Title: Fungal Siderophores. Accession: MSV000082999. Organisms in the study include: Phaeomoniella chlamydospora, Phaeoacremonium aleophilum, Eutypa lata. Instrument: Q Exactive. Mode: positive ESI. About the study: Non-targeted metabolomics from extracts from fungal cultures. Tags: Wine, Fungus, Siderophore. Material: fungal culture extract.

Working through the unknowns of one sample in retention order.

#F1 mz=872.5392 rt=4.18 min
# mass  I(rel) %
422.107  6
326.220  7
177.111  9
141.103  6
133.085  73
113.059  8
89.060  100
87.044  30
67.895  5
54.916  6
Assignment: [M+NH4]+ of C38H78O20, probably OCCOCCOCCOCCOCCOCCOCCOCCOCCOCCOCCOCCOCCOCCOCCOCCOCCOCCOCCO. Class: Organooxygen compounds.
Chance of each structure for C38H78O20 [M+NH4]+: OCCOCCOCCOCCOCCOCCOCCOCCOCCOCCOCCOCCOCCOCCOCCOCCOCCOCCOCCO 72%; something else 28%
Fragment ions: m/z 133.085 C6H13O3+; m/z 113.059 C6H9O2+; m/z 89.060 C4H9O2+; m/z 87.044 C4H7O2+

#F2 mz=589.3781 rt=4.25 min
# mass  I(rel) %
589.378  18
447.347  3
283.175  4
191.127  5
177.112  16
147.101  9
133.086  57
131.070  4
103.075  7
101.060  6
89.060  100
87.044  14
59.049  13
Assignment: C27H57O13+; most likely C27H56O13 as [M+H]+. No structure assigned. Class: Organooxygen compounds.
Fragment ions: m/z 589.378 C27H57O13+ precursor; m/z 191.127 C9H19O4+; m/z 177.112 C8H17O4+; m/z 147.101 C7H15O3+; m/z 133.086 C6H13O3+; m/z 103.075 C5H11O2+; m/z 101.060 C5H9O2+; m/z 89.060 C4H9O2+; m/z 87.044 C4H7O2+; m/z 59.049 C3H7O+

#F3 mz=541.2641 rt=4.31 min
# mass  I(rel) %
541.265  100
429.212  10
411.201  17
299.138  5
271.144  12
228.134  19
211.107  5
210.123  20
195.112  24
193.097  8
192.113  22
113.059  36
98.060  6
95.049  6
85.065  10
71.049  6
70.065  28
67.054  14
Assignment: C28H37N4O7+; most likely C28H36N4O7 as [M+H]+. No structure assigned.
Fragment ions: m/z 541.265 C28H37N4O7+ precursor; m/z 429.212 C22H29N4O5+; m/z 411.201 C22H27N4O4+; m/z 299.138 C17H19N2O3+; m/z 271.144 C16H19N2O2+; m/z 228.134 C10H18N3O3+; m/z 211.107 C10H15N2O3+; m/z 210.123 C10H16N3O2+; m/z 195.112 C10H15N2O2+; m/z 193.097 C10H13N2O2+; m/z 192.113 C10H14N3O+; m/z 113.059 C6H9O2+; m/z 98.060 C5H8NO+; m/z 95.049 C6H7O+; m/z 85.065 C5H9O+; m/z 71.049 C4H7O+; m/z 70.065 C4H8N+; m/z 67.054 C5H7+

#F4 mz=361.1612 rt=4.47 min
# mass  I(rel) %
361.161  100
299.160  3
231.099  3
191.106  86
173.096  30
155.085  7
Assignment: C18H26NaO6+; most likely C18H26O6 as [M+Na]+. No structure assigned.
Fragment ions: m/z 361.161 C18H26NaO6+ precursor; m/z 191.106 C12H15O2+; m/z 173.096 C12H13O+; m/z 155.085 C12H11+

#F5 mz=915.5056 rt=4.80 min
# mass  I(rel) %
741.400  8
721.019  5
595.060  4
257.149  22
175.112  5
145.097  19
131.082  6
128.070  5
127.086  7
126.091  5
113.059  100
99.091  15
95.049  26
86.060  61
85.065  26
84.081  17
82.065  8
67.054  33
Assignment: Fragments with one fitting formula: 145.097 C6H13N2O2+, 131.082 C5H11N2O2+, 128.070 C6H10NO2+, 127.086 C6H11N2O+, 126.091 C7H12NO+, 113.059 C6H9O2+, 99.091 C5H11N2+, 95.049 C6H7O+, 86.060 C4H8NO+, 85.065 C5H9O+, 84.081 C5H10N+, 82.065 C5H8N+, 67.054 C5H7+.

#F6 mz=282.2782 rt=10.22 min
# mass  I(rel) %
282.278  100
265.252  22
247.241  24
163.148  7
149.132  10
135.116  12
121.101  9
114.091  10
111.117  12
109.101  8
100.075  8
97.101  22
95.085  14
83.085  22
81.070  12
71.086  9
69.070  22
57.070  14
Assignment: Tentatively the lipid FA 18:1 amide (C18H35NO, [M+H]+).
Fragment ions: m/z 282.278 C18H36NO+ precursor; m/z 265.252 C18H33O+; m/z 247.241 C18H31+; m/z 149.132 C11H17+; m/z 135.116 C10H15+; m/z 121.101 C9H13+; m/z 114.091 C6H12NO+; m/z 111.117 C8H15+; m/z 109.101 C8H13+; m/z 100.075 C5H10NO+; m/z 97.101 C7H13+; m/z 95.085 C7H11+; m/z 83.085 C6H11+; m/z 81.070 C6H9+; m/z 71.086 C5H11+; m/z 69.070 C5H9+; m/z 57.070 C4H9+

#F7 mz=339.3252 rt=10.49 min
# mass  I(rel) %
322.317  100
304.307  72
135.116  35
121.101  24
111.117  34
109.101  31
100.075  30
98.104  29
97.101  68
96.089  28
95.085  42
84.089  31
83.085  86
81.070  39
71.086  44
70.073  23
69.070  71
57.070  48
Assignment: Ion formula C22H43O2+; adduct and structure open.
Fragment ions: m/z 135.116 C10H15+; m/z 121.101 C9H13+; m/z 111.117 C8H15+; m/z 109.101 C8H13+; m/z 97.101 C7H13+; m/z 95.085 C7H11+; m/z 83.085 C6H11+; m/z 81.070 C6H9+; m/z 71.086 C5H11+; m/z 69.070 C5H9+; m/z 57.070 C4H9+

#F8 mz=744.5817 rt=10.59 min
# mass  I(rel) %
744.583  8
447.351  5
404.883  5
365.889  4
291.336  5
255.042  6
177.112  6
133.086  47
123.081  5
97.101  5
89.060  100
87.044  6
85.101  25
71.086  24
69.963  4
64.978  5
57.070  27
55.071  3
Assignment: [M+NH4]+ of C38H78O12; a weak lead is CCCCCCCCCCCCCCCCOCCOCCOCCOCCOCCOCCOCCOCCOCCOCCOCCO or something close to it. Class: Organooxygen compounds.
Chance of each structure for C38H78O12 [M+NH4]+: CCCCCCCCCCCCCCCCOCCOCCOCCOCCOCCOCCOCCOCCOCCOCCOCCO 63%; something else 37%
Fragment ions: m/z 744.583 C38H82NO12+ precursor; m/z 177.112 C8H17O4+; m/z 133.086 C6H13O3+; m/z 123.081 C8H11O+; m/z 97.101 C7H13+; m/z 89.060 C4H9O2+; m/z 87.044 C4H7O2+; m/z 85.101 C6H13+; m/z 71.086 C5H11+; m/z 57.070 C4H9+

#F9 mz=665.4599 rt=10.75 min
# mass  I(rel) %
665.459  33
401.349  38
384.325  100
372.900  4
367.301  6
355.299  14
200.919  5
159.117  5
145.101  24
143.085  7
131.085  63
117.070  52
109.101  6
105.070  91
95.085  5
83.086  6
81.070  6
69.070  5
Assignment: Fragments with one fitting formula: 159.117 C12H15+, 145.101 C11H13+, 143.085 C11H11+, 131.085 C10H11+, 117.070 C9H9+, 109.101 C8H13+, 105.070 C8H9+, 83.086 C6H11+, 81.070 C6H9+.

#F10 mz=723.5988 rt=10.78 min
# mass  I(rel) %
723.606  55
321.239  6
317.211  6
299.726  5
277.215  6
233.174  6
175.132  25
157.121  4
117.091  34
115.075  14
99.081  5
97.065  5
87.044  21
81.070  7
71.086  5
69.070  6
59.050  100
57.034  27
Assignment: Fragments with one fitting formula: 117.091 C6H13O2+, 115.075 C6H11O2+, 97.065 C6H9O+, 87.044 C4H7O2+, 81.070 C6H9+, 71.086 C5H11+, 69.070 C5H9+, 59.050 C3H7O+, 57.034 C3H5O+.

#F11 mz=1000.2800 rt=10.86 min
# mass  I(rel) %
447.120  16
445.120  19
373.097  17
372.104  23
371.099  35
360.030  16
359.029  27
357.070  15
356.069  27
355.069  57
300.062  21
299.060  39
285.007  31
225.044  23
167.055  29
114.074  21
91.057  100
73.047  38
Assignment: Reads as siloxane background ion.

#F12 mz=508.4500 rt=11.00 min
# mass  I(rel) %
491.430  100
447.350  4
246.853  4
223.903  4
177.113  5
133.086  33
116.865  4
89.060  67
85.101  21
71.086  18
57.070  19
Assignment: Fragments with one fitting formula: 133.086 C6H13O3+, 89.060 C4H9O2+, 85.101 C6H13+, 71.086 C5H11+, 57.070 C4H9+.

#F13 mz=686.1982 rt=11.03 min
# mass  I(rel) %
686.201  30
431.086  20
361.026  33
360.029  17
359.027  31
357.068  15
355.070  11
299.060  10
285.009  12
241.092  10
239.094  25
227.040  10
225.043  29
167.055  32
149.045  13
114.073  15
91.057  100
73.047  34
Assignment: Reads as siloxane background ion.
